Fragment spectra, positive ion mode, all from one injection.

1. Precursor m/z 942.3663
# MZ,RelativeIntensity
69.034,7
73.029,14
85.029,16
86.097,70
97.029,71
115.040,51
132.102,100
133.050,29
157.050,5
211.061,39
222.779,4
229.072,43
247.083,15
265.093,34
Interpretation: Small ions: 132.102 C6H14NO2+, 97.029 C5H5O2+, 86.097 C5H12N+. tR 4.0 min.

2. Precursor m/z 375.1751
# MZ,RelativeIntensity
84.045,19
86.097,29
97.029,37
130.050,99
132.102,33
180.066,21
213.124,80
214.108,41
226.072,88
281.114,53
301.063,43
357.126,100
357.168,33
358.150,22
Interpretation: Mass differences fit NH3 to 358.150, C6H10O5 to 213.124. Fragments: 226.072 C10H12NO5+, 130.050 C5H8NO3+. Tentative composition C16H27N2O8+. tR 4.0 min.

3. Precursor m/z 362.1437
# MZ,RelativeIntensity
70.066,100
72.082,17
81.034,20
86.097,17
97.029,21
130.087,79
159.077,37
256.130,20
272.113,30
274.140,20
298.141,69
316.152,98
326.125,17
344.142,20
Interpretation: Mass differences fit 2 H2O to 326.125. Small ions: 159.077 C6H11N2O3+, 130.087 C6H12NO2+, 70.066 C4H8N+. tR 4.0 min.

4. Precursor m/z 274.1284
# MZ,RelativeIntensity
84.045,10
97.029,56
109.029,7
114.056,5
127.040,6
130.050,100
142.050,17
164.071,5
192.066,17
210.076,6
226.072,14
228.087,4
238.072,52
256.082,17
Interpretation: Fragment formulas: 192.066 C10H10NO3+, 130.050 C5H8NO3+, 97.029 C5H5O2+. Tentative composition C12H20NO6+. tR 4.0 min.

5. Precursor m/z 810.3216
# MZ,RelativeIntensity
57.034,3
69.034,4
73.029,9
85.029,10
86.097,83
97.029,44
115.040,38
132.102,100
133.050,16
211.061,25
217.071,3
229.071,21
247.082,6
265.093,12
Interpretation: Small ions: 132.102 C6H14NO2+, 97.029 C5H5O2+, 86.097 C5H12N+. tR 4.0 min.

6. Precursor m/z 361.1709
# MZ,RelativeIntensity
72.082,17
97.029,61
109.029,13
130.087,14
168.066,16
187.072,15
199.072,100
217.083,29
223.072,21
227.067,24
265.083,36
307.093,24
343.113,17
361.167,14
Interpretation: Small ions: 168.066 C8H10NO3+, 97.029 C5H5O2+, 72.082 C4H10N+. tR 4.0 min.

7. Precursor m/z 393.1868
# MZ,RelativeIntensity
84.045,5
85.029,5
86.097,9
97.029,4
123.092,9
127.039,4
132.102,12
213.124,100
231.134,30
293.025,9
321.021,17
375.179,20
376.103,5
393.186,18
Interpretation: Mass differences fit H2O to 375.179, C6H10O5 to 231.134, C6H12O6 to 213.124. Likely formula C16H28N2O9 ([M+H]+, ion C16H29N2O9+). tR 4.0 min.

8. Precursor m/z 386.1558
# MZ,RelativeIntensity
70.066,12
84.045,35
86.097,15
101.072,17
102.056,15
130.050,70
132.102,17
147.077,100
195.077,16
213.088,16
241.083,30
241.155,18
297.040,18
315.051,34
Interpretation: Tentative composition C16H24N3O8+. tR 4.0 min.

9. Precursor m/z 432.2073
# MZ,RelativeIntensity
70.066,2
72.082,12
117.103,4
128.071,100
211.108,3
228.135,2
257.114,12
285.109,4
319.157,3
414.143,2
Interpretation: Small ions: 128.071 C6H10NO2+, 72.082 C4H10N+. tR 4.0 min.

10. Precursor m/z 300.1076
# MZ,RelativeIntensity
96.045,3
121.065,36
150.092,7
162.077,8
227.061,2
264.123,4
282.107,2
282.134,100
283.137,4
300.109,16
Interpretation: Tentative composition C13H18NO7+. Another ion of the same compound would help confirm this. Some main peaks are unassigned, so the spectrum may be mixed. tR 4.0 min.

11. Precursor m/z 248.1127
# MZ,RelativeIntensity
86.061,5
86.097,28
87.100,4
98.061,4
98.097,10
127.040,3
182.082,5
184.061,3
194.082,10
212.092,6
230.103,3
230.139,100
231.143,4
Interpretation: Mass differences fit 3 H2O to 194.082. Main product ions: 194.082 C10H12NO3+, 86.097 C5H12N+. Likely formula C10H17NO6 ([M+H]+, ion C10H18NO6+). Some main peaks are unassigned, so the spectrum may be mixed. tR 4.0 min.

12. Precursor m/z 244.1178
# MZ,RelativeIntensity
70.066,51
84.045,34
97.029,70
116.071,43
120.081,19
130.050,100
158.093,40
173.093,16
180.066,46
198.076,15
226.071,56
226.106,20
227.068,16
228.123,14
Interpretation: Mass differences fit C2H6O to 198.076. Small ions: 130.050 C5H8NO3+, 97.029 C5H5O2+, 70.066 C4H8N+. tR 4.0 min.

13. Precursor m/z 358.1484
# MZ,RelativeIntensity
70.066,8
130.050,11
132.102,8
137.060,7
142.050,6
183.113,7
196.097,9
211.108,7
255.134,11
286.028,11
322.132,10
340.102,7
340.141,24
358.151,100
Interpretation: Mass differences fit H2O to 340.141, C6H10O5 to 196.097. Tentative composition C16H24NO8+. tR 4.0 min.

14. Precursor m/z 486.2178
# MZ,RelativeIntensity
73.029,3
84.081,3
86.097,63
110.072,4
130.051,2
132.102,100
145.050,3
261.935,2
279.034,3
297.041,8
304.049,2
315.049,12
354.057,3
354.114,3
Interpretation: Small ions: 132.102 C6H14NO2+, 86.097 C5H12N+. tR 4.0 min.

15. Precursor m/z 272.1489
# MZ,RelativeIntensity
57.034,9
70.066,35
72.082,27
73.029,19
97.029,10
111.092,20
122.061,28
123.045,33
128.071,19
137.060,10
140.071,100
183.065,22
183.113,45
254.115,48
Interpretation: Tentative composition C13H22NO5+. tR 4.0 min.

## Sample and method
Source given for the study: cereal vinegar sediment (food)
Mass spectrometer: Q Exactive HF-X
Study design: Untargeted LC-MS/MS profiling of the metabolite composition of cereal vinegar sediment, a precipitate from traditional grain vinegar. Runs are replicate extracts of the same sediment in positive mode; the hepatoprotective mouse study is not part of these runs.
Method: positive mode, HSS T3, Q Exactive HF-X
Material: cereal vinegar sediment
Extract: 80% methanol
Project: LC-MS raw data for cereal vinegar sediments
